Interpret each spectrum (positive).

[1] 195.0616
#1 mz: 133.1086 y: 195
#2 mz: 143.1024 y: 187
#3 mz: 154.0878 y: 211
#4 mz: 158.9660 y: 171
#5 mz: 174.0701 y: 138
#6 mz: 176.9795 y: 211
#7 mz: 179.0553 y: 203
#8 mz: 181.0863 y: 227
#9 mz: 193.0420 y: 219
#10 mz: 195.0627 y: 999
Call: Best ion formula, uncertain: C8H12NaO4+. A better scan would help confirm this. Retention time: 1.8 min.

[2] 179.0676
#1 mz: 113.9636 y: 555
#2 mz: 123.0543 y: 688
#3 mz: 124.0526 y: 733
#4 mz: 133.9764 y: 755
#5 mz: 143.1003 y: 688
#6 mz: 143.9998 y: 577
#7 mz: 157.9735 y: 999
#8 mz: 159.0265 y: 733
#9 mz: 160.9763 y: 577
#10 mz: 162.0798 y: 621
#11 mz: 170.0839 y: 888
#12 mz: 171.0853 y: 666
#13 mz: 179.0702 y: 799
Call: Best ion formula, uncertain: C8H12NaO3+. This ion alone may not settle the call. Some main peaks are unassigned, so the spectrum may be mixed. Retention time: 1.5 min.

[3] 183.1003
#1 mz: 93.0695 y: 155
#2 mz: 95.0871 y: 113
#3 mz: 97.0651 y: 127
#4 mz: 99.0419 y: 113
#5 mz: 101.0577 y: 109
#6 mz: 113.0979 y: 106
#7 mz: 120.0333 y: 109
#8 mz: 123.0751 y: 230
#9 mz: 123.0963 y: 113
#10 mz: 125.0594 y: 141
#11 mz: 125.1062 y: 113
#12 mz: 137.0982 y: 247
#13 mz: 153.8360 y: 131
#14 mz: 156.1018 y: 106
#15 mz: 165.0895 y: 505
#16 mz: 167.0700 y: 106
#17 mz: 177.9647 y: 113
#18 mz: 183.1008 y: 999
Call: The ion is C10H15O3+. A better scan would help confirm this. Retention time: 2.0 min.

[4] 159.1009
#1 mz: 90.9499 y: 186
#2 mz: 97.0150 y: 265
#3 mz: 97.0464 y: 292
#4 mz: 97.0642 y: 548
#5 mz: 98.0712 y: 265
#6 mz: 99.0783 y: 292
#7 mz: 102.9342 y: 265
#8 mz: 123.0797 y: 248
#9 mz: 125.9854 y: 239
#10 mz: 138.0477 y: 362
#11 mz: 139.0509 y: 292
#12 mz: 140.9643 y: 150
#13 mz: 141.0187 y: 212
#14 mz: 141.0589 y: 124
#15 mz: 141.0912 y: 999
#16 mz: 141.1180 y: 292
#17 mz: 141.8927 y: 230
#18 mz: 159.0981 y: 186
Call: Best ion formula, uncertain: C8H15O3+. Some main peaks are unassigned, so the spectrum may be mixed. Retention time: 1.7 min.

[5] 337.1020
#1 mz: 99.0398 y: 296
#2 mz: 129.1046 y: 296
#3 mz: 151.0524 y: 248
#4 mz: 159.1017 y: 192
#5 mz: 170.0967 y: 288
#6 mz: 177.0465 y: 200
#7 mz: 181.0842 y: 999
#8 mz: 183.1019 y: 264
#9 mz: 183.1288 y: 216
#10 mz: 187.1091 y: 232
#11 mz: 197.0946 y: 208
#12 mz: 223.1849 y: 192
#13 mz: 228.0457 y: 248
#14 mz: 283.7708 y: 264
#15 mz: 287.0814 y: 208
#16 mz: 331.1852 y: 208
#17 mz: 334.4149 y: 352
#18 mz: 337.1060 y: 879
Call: Best ion formula, uncertain: C18H18NaO5+. This ion alone may not settle the call. Retention time: 1.7 min.

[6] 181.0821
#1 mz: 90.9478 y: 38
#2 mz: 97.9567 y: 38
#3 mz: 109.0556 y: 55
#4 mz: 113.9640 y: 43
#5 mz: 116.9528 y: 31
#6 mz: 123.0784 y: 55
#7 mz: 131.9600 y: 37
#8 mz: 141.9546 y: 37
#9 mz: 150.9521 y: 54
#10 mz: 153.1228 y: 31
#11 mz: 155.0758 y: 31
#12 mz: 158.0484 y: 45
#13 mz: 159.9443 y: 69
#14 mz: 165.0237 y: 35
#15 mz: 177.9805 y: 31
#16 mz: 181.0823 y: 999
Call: The ion is C8H14NaO3+. This ion alone may not settle the call. Retention time: 1.7 min.

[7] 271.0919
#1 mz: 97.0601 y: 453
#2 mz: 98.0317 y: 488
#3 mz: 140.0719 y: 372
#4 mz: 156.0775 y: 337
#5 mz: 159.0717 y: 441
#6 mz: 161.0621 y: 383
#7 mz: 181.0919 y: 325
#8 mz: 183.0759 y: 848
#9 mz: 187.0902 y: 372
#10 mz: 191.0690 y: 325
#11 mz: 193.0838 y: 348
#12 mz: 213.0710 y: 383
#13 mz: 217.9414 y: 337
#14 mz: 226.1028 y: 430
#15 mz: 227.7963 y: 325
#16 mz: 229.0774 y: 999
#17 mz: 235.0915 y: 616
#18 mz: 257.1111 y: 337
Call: Best ion formula, uncertain: C11H15N2O6+. A better scan would help confirm this. Retention time: 2.0 min.

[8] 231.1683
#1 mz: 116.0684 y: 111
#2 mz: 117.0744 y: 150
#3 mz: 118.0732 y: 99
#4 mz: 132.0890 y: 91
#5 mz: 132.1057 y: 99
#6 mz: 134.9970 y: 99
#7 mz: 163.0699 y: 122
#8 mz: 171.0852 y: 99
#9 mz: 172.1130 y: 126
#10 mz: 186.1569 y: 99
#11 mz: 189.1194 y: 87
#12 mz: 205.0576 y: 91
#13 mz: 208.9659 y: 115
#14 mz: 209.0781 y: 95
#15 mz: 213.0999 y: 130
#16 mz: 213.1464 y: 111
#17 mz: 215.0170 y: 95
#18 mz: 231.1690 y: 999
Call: Best ion formula, uncertain: C11H23N2O3+. A better scan would help confirm this. Retention time: 1.6 min.

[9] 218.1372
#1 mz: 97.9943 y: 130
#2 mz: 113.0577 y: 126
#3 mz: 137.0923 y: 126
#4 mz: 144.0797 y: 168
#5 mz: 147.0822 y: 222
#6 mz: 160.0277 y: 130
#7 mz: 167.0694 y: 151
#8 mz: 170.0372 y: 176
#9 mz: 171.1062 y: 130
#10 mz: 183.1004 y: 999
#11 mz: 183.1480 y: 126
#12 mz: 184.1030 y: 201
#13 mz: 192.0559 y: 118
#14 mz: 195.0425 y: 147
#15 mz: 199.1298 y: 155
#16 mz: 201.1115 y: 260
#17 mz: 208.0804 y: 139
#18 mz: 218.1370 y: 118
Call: The ion is C10H20NO4+. Some main peaks are unassigned, so the spectrum may be mixed. Retention time: 2.0 min.

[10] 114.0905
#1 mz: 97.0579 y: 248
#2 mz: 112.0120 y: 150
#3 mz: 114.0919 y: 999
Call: Best ion formula, uncertain: C6H12NO+. A better scan would help confirm this. Retention time: 2.0 min.

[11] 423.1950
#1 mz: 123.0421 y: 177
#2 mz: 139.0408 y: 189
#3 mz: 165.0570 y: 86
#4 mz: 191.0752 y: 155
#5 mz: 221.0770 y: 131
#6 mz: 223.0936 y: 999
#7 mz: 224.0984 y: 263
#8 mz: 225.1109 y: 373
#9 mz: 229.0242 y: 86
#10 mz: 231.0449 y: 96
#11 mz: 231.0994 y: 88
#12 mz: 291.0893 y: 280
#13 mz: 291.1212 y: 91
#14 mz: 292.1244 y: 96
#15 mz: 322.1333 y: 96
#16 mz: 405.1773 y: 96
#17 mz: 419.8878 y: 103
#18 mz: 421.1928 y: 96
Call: Best ion formula, uncertain: C20H32NaO8+. A better scan would help confirm this. Confidence 0.79. Retention time: 1.9 min.
Assigned peaks: 123.0421 C5H8NaO2+; 139.0408 C7H7O3+; 221.0770 C10H14NaO4+; 223.0936 C10H16NaO4+; 291.1212 C14H20NaO5+ (C6H12O3 lost)

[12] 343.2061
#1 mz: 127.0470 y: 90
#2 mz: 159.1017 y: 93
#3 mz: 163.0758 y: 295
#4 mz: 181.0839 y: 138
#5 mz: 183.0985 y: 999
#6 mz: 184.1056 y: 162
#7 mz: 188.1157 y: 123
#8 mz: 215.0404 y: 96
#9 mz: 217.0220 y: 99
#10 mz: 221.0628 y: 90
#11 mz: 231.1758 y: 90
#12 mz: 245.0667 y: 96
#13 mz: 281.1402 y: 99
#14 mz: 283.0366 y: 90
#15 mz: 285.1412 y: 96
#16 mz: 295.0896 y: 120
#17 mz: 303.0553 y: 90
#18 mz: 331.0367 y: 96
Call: Best ion formula, uncertain: C16H32NaO6+. A better scan would help confirm this. Confidence 0.65. Retention time: 1.6 min.
Assigned peaks: 159.1017 C8H15O3+ (C8H17NaO3 lost); 163.0758 C10H11O2+ (C6H21NaO4 lost); 183.0985 C8H16NaO3+ (C8H16O3 lost)

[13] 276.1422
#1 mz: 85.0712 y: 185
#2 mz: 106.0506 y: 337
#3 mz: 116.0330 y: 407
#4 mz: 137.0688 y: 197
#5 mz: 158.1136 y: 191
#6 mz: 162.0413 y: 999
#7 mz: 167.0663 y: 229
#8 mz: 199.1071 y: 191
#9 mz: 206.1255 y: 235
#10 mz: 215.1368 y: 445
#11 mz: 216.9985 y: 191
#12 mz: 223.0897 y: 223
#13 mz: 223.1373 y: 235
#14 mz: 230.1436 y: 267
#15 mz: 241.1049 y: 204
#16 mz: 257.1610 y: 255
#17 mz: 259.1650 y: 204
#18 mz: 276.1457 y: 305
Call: Mass differences fit H2O + NH3 to 241.1049. Fragments with one fitting formula: 116.0330 C4H6NO3+. Formula: undetermined. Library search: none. Retention time: 2.1 min.

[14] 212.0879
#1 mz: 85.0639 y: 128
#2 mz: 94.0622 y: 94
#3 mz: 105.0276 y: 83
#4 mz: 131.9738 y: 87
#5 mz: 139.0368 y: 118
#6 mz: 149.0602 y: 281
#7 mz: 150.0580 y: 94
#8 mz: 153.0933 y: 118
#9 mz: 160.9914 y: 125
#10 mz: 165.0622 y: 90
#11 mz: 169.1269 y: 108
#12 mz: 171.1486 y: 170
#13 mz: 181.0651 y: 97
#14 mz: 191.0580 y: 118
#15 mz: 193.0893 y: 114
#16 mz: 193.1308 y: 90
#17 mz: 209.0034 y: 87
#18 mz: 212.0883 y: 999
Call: The ion is C8H15NNaO4+. This ion alone may not settle the call. Retention time: 2.1 min.

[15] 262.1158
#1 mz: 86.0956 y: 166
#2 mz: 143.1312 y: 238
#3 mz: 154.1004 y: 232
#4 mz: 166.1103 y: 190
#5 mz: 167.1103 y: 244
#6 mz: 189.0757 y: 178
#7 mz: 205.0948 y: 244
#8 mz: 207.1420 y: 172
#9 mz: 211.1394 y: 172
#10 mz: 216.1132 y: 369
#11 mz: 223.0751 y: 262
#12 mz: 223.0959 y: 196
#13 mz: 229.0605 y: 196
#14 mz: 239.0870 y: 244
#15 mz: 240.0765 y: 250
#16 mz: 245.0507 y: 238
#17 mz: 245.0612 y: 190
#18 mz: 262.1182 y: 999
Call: Best ion formula, uncertain: C13H16N3O3+. A better scan would help confirm this. Some main peaks are unassigned, so the spectrum may be mixed. Retention time: 2.0 min.

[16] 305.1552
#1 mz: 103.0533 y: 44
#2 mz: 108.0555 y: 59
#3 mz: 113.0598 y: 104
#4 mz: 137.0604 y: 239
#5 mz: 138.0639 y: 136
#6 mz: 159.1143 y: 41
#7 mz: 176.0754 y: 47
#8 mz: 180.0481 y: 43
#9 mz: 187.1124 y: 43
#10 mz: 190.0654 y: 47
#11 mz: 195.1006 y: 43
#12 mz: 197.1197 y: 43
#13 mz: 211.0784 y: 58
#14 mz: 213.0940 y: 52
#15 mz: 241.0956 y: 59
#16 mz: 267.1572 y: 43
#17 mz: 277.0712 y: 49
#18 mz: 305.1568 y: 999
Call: Best ion formula, uncertain: C12H26NaO7+. This ion alone may not settle the call. Retention time: 2.1 min.

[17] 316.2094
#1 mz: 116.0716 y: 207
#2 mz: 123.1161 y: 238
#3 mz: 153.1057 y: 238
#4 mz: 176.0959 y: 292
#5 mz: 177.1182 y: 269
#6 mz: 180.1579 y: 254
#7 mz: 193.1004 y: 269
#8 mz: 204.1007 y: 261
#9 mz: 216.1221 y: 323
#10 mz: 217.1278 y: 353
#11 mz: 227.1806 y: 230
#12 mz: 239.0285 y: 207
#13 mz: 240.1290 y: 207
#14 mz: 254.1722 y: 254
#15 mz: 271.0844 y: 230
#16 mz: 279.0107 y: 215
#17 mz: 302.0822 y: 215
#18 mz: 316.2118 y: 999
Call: Best ion formula, uncertain: C16H30NO5+. A better scan would help confirm this. Some main peaks are unassigned, so the spectrum may be mixed. Retention time: 2.0 min.

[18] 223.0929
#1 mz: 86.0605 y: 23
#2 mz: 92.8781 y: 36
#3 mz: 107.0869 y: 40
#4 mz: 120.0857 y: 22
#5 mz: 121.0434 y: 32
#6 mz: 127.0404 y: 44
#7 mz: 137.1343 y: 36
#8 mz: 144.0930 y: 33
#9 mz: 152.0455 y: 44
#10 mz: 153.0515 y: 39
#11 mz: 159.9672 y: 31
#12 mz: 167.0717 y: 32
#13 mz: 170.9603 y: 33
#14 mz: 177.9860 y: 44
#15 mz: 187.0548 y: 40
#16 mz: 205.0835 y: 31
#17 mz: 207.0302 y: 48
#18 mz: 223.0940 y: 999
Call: Best ion formula, uncertain: C10H16NaO4+. A better scan would help confirm this. Retention time: 1.9 min.

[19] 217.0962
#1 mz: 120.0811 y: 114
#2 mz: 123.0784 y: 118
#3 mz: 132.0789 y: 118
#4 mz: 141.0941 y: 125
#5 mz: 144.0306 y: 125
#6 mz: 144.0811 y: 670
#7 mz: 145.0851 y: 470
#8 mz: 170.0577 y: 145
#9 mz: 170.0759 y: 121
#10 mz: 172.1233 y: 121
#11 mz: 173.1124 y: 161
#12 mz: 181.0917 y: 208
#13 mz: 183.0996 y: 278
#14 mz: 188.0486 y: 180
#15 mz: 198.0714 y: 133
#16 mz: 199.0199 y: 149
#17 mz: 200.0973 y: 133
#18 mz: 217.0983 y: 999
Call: Best ion formula, uncertain: C12H13N2O2+. Some main peaks are unassigned, so the spectrum may be mixed. Retention time: 1.9 min.

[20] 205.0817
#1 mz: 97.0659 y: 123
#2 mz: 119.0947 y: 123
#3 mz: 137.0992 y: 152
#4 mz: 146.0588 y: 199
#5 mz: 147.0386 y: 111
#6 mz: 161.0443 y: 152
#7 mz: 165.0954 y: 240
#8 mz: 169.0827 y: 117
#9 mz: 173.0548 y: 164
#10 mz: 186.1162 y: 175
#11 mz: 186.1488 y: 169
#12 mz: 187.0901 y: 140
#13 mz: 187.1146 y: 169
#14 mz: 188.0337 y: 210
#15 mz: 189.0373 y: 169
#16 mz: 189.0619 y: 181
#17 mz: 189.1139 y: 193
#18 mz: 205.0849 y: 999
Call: Best ion formula, uncertain: C10H14NaO3+. This ion alone may not settle the call. Some main peaks are unassigned, so the spectrum may be mixed. Retention time: 1.9 min.

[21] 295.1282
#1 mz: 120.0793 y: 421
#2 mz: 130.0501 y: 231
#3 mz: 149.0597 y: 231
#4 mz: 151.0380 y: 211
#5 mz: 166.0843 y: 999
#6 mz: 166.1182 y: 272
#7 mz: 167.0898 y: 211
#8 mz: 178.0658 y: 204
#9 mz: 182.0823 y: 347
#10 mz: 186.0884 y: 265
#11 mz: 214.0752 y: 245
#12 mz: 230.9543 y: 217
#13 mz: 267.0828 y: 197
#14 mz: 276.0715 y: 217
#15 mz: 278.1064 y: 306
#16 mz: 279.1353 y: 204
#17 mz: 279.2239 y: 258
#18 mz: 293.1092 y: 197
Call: Mass differences fit C5H7NO3 to 166.0843. Ranked ion formulas (unconfirmed): C14H19N2O5+ 0.50. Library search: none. Retention time: 1.8 min.

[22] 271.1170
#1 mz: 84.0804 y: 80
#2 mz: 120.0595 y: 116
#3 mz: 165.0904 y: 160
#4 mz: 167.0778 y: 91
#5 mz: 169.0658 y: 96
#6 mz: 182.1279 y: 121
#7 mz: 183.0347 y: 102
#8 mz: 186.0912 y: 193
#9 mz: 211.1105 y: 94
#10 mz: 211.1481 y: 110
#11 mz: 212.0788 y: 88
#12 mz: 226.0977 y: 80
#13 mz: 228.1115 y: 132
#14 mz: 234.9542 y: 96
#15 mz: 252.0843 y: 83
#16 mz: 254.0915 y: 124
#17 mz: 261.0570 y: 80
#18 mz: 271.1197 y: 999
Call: Mass differences fit NH3 to 254.0915, HNCO to 228.1115, CH3NO to 226.0977. Fragments with one fitting formula: 84.0804 C5H10N+. Ranked ion formulas (unconfirmed): C12H16N4NaO2+ 0.09. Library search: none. Retention time: 2.1 min.

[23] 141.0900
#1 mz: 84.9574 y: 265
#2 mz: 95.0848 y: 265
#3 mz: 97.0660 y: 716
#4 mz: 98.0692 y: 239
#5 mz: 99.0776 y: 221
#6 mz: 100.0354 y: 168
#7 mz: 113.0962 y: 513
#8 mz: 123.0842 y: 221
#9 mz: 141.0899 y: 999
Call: The ion is C8H13O2+. A better scan would help confirm this. Confidence 0.97. Retention time: 1.6 min.
Assigned peaks: 95.0848 C7H11+ (CH2O2 lost); 97.0660 C6H9O+ (C2H4O lost); 113.0962 C7H13O+ (CO lost); 141.0899 precursor

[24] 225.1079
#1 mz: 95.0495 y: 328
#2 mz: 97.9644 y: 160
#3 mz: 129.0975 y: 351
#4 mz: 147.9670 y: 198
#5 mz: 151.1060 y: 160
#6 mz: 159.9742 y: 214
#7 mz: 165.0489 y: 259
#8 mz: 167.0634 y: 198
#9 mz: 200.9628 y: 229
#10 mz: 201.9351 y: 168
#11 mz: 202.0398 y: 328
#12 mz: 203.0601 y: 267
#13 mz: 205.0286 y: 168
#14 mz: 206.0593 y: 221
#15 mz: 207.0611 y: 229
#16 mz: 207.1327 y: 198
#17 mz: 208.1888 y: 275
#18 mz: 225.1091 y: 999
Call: Mass differences fit C2H2O3 to 151.1060. Fragments with one fitting formula: 151.1060 C5H15N2O3+. Formula: undetermined. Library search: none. Retention time: 1.8 min.

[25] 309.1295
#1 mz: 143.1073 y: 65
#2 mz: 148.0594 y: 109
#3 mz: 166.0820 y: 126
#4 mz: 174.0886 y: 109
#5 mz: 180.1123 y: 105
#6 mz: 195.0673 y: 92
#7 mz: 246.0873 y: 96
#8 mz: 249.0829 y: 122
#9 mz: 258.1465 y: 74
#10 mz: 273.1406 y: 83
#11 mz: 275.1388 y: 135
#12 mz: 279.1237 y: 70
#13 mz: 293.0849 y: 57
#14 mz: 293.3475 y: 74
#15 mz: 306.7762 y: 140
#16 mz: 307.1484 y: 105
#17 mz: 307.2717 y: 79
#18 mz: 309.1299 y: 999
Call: Best ion formula, uncertain: C14H22NaO6+. This ion alone may not settle the call. Retention time: 1.6 min.

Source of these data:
Species: Homo sapiens
Mass spectrometer: maXis
Time: Week 4
Clinical group: healthy
Method: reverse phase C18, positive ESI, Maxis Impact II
Material: skin swab, upper back
Data set: Lululemon clothes study
Tags: clothes, beauty
MassIVE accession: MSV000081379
